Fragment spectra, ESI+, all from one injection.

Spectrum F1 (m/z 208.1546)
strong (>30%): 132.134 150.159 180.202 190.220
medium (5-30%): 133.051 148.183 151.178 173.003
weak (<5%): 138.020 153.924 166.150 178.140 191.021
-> The ion is C9H22NO4+. This scan alone may not settle the call. Much of the strong signal is not assigned to this ion. Retention 214 s.

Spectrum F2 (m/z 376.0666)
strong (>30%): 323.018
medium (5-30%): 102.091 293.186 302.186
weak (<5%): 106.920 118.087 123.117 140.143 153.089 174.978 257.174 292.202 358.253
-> No annotation. Retention 224 s.

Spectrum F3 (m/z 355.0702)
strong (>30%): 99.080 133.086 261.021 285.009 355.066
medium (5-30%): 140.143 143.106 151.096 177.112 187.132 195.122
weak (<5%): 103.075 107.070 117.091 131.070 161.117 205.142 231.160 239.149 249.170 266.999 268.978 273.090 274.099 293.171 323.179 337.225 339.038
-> Likely siloxane background ion. This scan alone may not settle the call. Confidence 0.93. Retention 226 s.

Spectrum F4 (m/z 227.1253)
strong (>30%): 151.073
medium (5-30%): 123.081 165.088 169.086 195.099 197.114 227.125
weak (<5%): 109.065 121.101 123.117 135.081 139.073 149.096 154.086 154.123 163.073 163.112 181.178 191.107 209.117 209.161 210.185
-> Formula candidates: C10H20NaO4+ (79% of fragment height). Retention 231 s.

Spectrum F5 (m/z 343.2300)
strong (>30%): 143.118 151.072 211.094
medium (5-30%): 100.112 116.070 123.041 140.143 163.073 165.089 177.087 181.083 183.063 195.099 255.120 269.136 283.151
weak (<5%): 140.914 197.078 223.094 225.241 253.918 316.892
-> Fragments with one fitting formula: 140.143 C9H18N+, 116.070 C5H10NO2+, 100.112 C6H14N+. Retention 234 s.

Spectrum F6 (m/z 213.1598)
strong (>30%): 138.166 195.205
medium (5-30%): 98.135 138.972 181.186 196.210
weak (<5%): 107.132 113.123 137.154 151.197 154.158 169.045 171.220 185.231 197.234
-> Best ion formula, uncertain: C11H21N2O2+. This scan alone may not settle the call. Much of the strong signal is not assigned to this ion. Retention 237 s.

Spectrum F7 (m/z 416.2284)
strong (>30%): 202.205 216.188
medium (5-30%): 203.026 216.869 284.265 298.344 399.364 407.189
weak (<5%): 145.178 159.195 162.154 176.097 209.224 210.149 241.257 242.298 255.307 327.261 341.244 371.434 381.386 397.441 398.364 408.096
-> The ion is C20H34NO8+. This scan alone may not settle the call. Much of the strong signal is not assigned to this ion. Retention 240 s.

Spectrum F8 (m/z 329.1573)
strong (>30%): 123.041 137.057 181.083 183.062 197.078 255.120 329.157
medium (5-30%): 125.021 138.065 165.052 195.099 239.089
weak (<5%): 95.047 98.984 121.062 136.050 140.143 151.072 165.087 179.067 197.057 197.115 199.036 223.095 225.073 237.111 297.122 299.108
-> Formula candidates: C14H26NaO7+ (97% of fragment height). Retention 245 s.

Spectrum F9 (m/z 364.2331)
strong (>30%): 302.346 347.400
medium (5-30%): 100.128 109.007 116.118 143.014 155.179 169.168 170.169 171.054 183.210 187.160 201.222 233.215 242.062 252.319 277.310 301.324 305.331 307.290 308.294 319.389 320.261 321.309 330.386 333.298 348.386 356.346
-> Best ion formula, uncertain: C17H34NO7+. This scan alone may not settle the call. Much of the strong signal is not assigned to this ion. Retention 246 s.

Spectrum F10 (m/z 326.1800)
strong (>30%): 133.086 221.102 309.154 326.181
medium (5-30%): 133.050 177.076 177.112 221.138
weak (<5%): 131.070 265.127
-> Tentatively 1,3,6,9,12,15,18-heptaoxacycloicosan-2-one, O=C1OCCOCCOCCOCCOCCOCCO1 (C13H24O8, [M+NH4]+). Confidence 0.70. Retention 247 s.
Structure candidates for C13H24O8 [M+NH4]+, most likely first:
1,3,6,9,12,15,18-heptaoxacycloicosan-2-one, O=C1OCCOCCOCCOCCOCCOCCO1: 70%
1,4,7,10,13,16-hexaoxacyclooctadecane-2-carboxylic acid, O=C(O)C1COCCOCCOCCOCCOCCO1: 5%
none of these: 25%
Fragment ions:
326.181: C13H28NO8+ precursor
309.154: C13H25O8+ (NH3 lost)
221.138: C10H21O5+
221.102: C9H17O6+
177.112: C8H17O4+
177.076: C7H13O5+
133.086: C6H13O3+
133.050: C5H9O4+

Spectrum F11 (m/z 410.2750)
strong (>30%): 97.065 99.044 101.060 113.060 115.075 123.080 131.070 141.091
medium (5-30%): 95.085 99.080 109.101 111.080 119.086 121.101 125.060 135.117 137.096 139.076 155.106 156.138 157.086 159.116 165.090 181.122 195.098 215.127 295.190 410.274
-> C19H40NO8+; most likely C19H36O8 as [M+NH4]+. No structure assigned. Confidence 0.89. Retention 248 s.
Fragment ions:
410.274: C19H40NO8+ precursor
295.190: C17H27O4+
215.127: C11H19O4+
181.122: C11H17O2+
165.090: C10H13O2+
159.116: C12H15+
157.086: C8H13O3+
156.138: C9H18NO+
155.106: C9H15O2+
141.091: C8H13O2+
139.076: C8H11O2+
137.096: C9H13O+
135.117: C10H15+
131.070: C6H11O3+
125.060: C7H9O2+
123.080: C8H11O+
121.101: C9H13+
119.086: C9H11+
115.075: C6H11O2+
113.060: C6H9O2+
111.080: C7H11O+
109.101: C8H13+
101.060: C5H9O2+
99.080: C6H11O+
99.044: C5H7O2+
97.065: C6H9O+
95.085: C7H11+

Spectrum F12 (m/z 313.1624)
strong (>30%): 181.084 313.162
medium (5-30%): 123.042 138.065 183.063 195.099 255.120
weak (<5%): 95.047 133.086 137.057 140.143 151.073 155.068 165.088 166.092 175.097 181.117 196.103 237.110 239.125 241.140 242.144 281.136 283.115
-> C14H26NaO6+; most likely C14H26O6 as [M+Na]+. No structure assigned. Confidence 0.87. Retention 248 s.
Fragment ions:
313.162: C14H26NaO6+ precursor
255.120: C11H20NaO5+ (C3H6O lost)
195.099: C9H16NaO3+
183.063: C7H12NaO4+
181.084: C8H14NaO3+
123.042: C5H8NaO2+

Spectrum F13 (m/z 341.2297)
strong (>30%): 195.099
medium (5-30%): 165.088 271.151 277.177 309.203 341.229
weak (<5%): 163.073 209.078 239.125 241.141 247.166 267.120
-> Formula candidates: C17H34NaO5+ (93% of fragment height). Retention 251 s.

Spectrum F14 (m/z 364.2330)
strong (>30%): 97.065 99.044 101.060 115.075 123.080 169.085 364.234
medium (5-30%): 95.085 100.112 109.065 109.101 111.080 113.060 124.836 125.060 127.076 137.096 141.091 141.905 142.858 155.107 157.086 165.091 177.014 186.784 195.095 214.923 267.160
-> C17H34NO7+; most likely C17H30O7 as [M+NH4]+. No structure assigned. Confidence 0.73. Retention 252 s.
Fragment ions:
364.234: C17H34NO7+ precursor
267.160: C15H23O4+ (C2H11NO3 lost)
169.085: C9H13O3+
165.091: C10H13O2+
157.086: C8H13O3+
155.107: C9H15O2+
141.091: C8H13O2+
137.096: C9H13O+
127.076: C7H11O2+
125.060: C7H9O2+
123.080: C8H11O+
115.075: C6H11O2+
113.060: C6H9O2+
111.080: C7H11O+
109.101: C8H13+
109.065: C7H9O+
101.060: C5H9O2+
99.044: C5H7O2+
97.065: C6H9O+
95.085: C7H11+

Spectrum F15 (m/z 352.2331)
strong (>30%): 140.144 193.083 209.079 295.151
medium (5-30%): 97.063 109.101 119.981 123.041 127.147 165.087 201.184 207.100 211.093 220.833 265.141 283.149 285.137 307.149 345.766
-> Best ion formula, uncertain: C16H34NO7+. This scan alone may not settle the call. Much of the strong signal is not assigned to this ion. Retention 252 s.

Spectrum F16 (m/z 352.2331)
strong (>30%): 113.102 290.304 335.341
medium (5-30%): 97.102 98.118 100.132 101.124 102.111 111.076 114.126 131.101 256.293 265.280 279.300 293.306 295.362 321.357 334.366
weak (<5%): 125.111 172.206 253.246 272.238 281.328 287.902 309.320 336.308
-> Best ion formula, uncertain: C16H34NO7+. This scan alone may not settle the call. Much of the strong signal is not assigned to this ion. Retention 252 s.

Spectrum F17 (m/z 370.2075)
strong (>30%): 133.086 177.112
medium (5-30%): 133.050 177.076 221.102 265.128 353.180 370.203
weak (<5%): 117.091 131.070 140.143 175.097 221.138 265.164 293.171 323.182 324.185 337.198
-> Losses from the precursor: NH3 to 353.180. Formula candidates: C15H32NO9+ (86% of fragment height). Top candidate: [M+NH4]+ of C15H28O9. Assuming C15H32NO9+: fragment formulas: 353.180 C15H29O9+, 265.128 C11H21O7+, 221.102 C9H17O6+, 177.112 C8H17O4+, 177.076 C7H13O5+, 133.086 C6H13O3+, 133.050 C5H9O4+. Retention 255 s.

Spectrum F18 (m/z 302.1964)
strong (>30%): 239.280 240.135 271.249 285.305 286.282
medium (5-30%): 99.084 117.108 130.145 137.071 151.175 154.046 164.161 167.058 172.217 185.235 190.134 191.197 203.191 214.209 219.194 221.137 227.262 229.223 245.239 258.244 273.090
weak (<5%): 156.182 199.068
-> Best ion formula, uncertain: C15H28NO5+. This scan alone may not settle the call. Much of the strong signal is not assigned to this ion. Retention 256 s.

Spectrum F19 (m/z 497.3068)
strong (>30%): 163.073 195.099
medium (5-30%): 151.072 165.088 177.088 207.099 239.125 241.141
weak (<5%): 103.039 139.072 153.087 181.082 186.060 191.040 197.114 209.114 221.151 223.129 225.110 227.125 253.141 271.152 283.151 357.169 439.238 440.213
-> Formula candidates: C25H46NaO8+ (90% of fragment height). Retention 257 s.

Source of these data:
Organism or sample type: Homo sapiens
MS platform: LTQ Orbitrap Velos
Run details: method: lipidomics LC-MS/MS positive mode, HSS T3 column, LTQ Orbitrap Velos; material: primary human airway epithelial cells; treatment: mock infection; time: 48 h
Study: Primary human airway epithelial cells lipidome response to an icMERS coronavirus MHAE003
